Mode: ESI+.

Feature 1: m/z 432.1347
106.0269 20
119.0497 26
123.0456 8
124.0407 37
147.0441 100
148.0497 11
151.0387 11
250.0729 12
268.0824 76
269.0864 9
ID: Likely formula C21H21NO9 ([M+H]+, ion C21H22NO9+). Observed at 2.4 min.
Peak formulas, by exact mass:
119.0497 C8H7O+
123.0456 C7H7O2+
124.0407 C6H6NO2+
147.0441 C9H7O2+
151.0387 C8H7O3+
250.0729 C12H12NO5+
268.0824 C12H14NO6+
Possible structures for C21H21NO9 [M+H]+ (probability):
15% O=C(C=Cc1ccc(O)cc1)OC1OC(COC(=O)c2cccnc2)C(O)C(O)C1O (in silico)
4% O=C(C=Cc1ccc(O)cc1)OCC1OC(OC(=O)c2cccnc2)C(O)C(O)C1O (in silico)
81% other

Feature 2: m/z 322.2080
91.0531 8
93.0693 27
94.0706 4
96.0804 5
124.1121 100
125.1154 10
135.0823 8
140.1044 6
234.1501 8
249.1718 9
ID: Ion formula probably C19H24N5+. Observed at 2.5 min.
Peak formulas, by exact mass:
91.0531 C7H7+
93.0693 C7H9+
96.0804 C6H10N+
124.1121 C8H14N+

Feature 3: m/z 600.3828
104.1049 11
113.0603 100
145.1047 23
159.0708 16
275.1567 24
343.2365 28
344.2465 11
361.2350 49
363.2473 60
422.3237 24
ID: Ion formula probably C33H55NNaO7+. This ion alone may not settle the call. Observed at 2.6 min.
Peak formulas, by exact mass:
113.0603 C6H9O2+
363.2473 C20H36NaO4+

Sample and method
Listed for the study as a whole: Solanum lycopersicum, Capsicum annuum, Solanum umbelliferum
Instrument: micrOTOF-Q II
Sample metadata: fruit state: dry; extract: ethyl acetate:methanol:water 2:2:1; material: fruit
Project: 3D Nightshades MTQ
